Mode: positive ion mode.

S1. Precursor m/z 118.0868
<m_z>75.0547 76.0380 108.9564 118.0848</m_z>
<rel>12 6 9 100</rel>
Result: Best ion formula, uncertain: C5H12NO2+. A better scan would help confirm this. Retention time: 1.9 min.

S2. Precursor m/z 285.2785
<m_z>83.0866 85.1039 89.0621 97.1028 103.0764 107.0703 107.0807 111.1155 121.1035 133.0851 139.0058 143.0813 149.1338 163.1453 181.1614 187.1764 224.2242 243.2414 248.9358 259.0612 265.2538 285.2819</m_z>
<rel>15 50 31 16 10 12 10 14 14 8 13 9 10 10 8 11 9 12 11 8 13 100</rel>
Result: No confident match or formula. Retention time: 1.9 min.

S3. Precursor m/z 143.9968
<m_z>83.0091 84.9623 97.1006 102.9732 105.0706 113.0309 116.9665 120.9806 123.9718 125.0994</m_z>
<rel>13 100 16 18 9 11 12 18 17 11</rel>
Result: Reads as inorganic or metal-containing ion. Confidence 0.80. Retention time: 1.9 min.

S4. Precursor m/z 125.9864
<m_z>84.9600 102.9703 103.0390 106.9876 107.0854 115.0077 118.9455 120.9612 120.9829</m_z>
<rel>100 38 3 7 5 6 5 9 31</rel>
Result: Likely calcium adduct ion: CaC3H4NO2+. Confidence 0.65. Retention time: 1.9 min.

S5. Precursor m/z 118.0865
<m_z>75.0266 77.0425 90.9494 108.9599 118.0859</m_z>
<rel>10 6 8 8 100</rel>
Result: Best ion formula, uncertain: C5H12NO2+. Retention time: 1.9 min.

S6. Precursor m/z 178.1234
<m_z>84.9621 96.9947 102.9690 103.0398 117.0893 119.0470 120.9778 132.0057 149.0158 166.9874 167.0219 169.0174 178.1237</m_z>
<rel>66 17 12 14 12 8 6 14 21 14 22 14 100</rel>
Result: Best ion formula, uncertain: C11H16NO+. This spectrum alone may not be enough to confirm it. Some main peaks are unassigned, so the spectrum may be mixed. Retention time: 1.9 min.

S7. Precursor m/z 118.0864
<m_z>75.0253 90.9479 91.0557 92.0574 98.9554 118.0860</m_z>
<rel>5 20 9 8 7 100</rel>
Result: Best ion formula, uncertain: C5H12NO2+. Retention time: 2.0 min.

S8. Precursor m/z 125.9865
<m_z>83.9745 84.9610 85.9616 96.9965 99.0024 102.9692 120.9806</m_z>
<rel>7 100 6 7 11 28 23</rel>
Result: Likely calcium adduct ion: CaC3H4NO2+. Confidence 0.65. Retention time: 2.0 min.

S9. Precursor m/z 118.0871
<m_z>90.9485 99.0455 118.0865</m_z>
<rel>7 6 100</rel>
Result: Best ion formula, uncertain: C5H12NO2+. Retention time: 2.0 min.

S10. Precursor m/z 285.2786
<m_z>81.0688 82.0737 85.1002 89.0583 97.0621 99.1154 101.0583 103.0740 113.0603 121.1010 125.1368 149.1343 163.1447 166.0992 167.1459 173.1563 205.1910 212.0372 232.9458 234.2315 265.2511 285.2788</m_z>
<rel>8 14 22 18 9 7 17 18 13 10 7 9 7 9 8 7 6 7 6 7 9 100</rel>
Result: The ion is C18H37O2+. A better scan would help confirm this. Retention time: 2.0 min.

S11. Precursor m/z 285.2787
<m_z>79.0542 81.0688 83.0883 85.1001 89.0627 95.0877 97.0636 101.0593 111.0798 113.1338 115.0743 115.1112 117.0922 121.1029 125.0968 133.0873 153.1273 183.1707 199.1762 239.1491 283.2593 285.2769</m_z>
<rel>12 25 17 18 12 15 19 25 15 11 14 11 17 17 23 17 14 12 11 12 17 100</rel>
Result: The ion is C18H37O2+. Retention time: 2.0 min.

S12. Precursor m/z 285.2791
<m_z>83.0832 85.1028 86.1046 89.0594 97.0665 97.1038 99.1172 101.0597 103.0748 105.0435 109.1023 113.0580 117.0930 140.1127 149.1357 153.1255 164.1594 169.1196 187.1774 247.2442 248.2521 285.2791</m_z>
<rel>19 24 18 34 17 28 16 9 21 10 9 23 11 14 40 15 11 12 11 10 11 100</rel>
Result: The ion is C18H37O2+. Some main peaks are unassigned, so the spectrum may be mixed. Retention time: 2.0 min.

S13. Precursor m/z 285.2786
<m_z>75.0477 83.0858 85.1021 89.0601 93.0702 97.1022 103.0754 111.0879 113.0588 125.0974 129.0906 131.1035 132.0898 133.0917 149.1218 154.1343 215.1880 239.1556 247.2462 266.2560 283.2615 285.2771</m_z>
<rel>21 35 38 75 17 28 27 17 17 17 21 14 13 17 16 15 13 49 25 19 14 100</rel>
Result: A weak lead: FA 18:0, C18H36O2, [M+H]+. Retention time: 2.1 min.

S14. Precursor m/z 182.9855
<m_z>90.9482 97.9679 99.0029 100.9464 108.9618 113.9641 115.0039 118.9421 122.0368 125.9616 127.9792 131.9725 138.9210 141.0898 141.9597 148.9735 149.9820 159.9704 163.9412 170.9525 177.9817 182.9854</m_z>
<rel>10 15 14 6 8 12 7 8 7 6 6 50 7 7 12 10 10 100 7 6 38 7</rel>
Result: Reads as inorganic or metal-containing ion. A better scan would help confirm this. Confidence 0.78. Retention time: 2.1 min.

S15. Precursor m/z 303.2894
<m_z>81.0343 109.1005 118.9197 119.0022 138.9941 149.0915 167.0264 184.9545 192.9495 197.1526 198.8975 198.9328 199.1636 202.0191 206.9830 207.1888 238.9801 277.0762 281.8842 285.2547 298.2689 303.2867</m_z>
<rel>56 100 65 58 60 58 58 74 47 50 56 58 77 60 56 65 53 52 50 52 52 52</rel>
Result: Best ion formula, uncertain: C18H39O3+. This ion alone may not settle the call. Some main peaks are unassigned, so the spectrum may be mixed. Retention time: 2.1 min.

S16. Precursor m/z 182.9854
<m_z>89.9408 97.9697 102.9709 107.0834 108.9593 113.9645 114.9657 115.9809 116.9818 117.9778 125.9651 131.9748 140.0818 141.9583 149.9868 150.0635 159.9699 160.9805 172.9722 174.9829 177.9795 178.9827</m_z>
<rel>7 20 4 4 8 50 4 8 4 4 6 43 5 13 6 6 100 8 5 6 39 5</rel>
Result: Reads as inorganic or metal-containing ion. Confidence 0.80. Retention time: 2.1 min.

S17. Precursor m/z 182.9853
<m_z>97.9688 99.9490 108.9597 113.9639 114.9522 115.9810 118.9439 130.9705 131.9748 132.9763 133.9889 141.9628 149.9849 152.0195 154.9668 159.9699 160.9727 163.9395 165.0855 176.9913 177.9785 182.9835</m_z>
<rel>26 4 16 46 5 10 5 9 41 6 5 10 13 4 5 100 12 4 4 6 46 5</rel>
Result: Reads as inorganic or metal-containing ion. Confidence 0.80. Retention time: 2.1 min.

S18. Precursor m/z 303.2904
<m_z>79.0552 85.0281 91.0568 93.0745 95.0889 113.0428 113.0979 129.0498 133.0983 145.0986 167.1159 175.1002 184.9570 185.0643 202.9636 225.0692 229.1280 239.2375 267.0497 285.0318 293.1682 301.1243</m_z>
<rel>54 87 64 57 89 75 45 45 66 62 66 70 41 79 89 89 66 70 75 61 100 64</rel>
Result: Best ion formula, uncertain: C18H39O3+. This ion alone may not settle the call. Some main peaks are unassigned, so the spectrum may be mixed. Retention time: 2.1 min.

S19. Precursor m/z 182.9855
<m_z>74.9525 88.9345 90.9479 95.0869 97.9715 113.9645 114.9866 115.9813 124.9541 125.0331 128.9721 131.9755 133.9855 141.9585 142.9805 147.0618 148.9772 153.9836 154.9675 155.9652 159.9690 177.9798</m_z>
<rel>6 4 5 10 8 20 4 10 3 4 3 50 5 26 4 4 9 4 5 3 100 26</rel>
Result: Reads as inorganic or metal-containing ion. Confidence 0.80. Retention time: 2.1 min.

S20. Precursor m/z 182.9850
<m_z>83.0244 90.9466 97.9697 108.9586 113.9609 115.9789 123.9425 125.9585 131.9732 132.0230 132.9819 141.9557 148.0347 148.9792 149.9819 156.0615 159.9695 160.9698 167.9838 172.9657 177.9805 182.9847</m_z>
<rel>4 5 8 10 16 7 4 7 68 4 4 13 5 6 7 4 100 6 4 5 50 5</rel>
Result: Reads as inorganic or metal-containing ion. Confidence 0.80. Retention time: 2.1 min.

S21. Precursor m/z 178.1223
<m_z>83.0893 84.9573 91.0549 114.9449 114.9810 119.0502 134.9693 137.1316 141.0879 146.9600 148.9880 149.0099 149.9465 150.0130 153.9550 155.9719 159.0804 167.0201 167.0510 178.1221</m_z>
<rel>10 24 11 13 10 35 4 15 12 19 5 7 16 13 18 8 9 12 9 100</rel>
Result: Best ion formula, uncertain: C11H16NO+. Retention time: 2.2 min.

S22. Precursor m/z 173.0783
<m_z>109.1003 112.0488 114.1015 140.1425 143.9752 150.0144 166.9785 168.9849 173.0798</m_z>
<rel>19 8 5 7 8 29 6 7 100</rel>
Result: The ion is C6H14NaO4+. This ion alone may not settle the call. Retention time: 2.3 min.

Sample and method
Mass spectrometer: maXis
Method: RP C18 LC-MS/MS positive, maXis qTOF
Run type: blank
Study: AMG 500 antibiotics 09222016
